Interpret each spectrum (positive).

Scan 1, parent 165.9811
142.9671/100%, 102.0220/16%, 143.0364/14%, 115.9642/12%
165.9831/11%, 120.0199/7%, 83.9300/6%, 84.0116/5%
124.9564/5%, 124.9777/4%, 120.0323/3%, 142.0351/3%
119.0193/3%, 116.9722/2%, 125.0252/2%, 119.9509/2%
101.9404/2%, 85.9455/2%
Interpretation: Reads as inorganic or metal-containing ion. Retention 843 s.

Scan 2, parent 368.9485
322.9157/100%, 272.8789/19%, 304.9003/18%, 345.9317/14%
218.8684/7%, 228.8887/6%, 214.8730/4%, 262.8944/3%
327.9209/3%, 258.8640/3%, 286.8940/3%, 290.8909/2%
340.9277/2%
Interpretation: Reads as inorganic or metal-containing ion. Retention 844 s.

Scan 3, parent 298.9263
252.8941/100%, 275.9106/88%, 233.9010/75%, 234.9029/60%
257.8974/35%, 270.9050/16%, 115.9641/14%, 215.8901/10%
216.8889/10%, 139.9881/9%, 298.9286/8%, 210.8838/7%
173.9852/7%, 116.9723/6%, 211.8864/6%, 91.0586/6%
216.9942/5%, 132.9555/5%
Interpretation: Reads as inorganic or metal-containing ion. Retention 844 s.

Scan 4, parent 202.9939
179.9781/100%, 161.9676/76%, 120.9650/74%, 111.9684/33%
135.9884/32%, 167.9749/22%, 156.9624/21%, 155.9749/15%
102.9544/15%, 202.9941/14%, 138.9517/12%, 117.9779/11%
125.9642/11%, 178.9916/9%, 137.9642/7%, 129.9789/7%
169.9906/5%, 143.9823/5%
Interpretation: Reads as inorganic or metal-containing ion. Retention 844 s.

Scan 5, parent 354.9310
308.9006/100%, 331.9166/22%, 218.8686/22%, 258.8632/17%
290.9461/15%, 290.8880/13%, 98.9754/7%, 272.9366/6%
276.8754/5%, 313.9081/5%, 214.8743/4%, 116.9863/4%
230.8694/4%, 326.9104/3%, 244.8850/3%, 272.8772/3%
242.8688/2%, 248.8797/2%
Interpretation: Reads as inorganic or metal-containing ion. Retention 845 s.

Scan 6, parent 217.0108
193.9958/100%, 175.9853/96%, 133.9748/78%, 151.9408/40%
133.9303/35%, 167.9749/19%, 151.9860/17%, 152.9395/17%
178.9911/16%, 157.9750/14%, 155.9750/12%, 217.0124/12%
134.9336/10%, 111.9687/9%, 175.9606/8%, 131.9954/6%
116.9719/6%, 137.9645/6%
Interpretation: Reads as inorganic or metal-containing ion. Retention 845 s.

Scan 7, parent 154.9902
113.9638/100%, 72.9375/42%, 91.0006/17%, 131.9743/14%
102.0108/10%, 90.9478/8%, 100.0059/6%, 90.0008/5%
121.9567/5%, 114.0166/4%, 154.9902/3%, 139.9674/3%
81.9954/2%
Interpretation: Probably not a sample metabolite as such: iron adduct ion, FeC4H7N2O+. Retention 845 s.

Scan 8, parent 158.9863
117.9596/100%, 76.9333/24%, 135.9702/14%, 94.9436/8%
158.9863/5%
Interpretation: Reads as inorganic or metal-containing ion. Retention 846 s.

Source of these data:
Source: Gordonibacter urolithinfaciens
Acquired on: Q Exactive
Medium: PBS 1x enriched with chemical compounds
Setting: anaerobic
Method: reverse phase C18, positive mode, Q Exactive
Time: 120 h
Material: bacterial culture
Extract: methanol-water 1:1
Data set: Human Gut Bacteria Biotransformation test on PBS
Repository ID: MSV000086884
